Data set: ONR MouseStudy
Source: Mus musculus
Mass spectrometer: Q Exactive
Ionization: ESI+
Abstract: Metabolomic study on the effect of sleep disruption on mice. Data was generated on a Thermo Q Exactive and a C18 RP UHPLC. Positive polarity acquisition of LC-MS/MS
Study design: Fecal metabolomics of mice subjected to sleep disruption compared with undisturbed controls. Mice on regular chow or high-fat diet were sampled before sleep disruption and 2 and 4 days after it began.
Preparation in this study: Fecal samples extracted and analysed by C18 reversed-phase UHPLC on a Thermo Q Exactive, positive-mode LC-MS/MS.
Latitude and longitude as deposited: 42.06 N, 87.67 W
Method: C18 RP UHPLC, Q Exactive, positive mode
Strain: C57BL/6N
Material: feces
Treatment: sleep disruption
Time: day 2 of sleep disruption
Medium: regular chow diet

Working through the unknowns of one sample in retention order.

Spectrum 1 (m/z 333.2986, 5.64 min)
91.054[100] C7H7+ | 240.269[45] | 58.066[34] | 89.060[23] | 71.086[14] C5H11+ | 57.070[13] C4H9+
151.096[10] C6H15O4+ | 241.272[10] | 316.132[9] | 85.101[9] C6H13+ | 59.050[9] C3H7O+ | 92.058[5]
73.029[3]
Which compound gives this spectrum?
C19H41O4+; most likely C19H40O4 as [M+H]+. No structure assigned. Likely class: Organooxygen compounds. A better scan would help confirm this. Estimated probability 0.85.
Structure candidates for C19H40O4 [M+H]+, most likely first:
- 2-[2-(2-tridecoxyethoxy)ethoxy]ethanol, CCCCCCCCCCCCCOCCOCCOCCO 0.45
- 2-[2-[2-(11-methyldodecoxy)ethoxy]ethoxy]ethanol, CC(C)CCCCCCCCCCOCCOCCOCCO 0.05
- something else 0.50

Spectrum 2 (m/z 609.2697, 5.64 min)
609.271[100] C35H37N4O6+ (precursor) | 591.259[32] C35H35N4O5+ | 95.086[29] C7H11+ | 531.238[29] C33H31N4O3+ | 81.070[23] C6H9+ | 59.050[20] C3H7O+
67.055[14] C5H7+ | 559.233[13] C34H31N4O4+ | 310.311[13] | 592.264[13] | 485.233[12] | 279.231[11]
550.256[10] C33H34N4O4+• | 549.248[10] C33H33N4O4+ | 515.245[10] | 282.279[10] | 83.086[9] C6H11+ | 119.086[6] C9H11+
121.101[6] C9H13+ | 503.244[6] | 93.070[6] C7H9+ | 69.070[6] C5H9+ | 133.101[5] C10H13+ | 532.239[5]
71.086[5] C5H11+ | 125.096[5] C8H13O+ | 109.101[5] C8H13+ | 145.101[5] C11H13+
What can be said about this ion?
C35H37N4O6+; most likely C35H36N4O6 as [M+H]+. No structure assigned. A better scan would help confirm this. Estimated probability 0.86.

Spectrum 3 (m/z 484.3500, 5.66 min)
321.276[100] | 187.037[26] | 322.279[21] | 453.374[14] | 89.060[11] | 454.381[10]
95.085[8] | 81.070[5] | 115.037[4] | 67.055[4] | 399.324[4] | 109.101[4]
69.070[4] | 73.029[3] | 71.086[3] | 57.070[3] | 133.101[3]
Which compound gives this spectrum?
Small ions: 95.085 C7H11+, 89.060 C4H9O2+, 81.070 C6H9+.
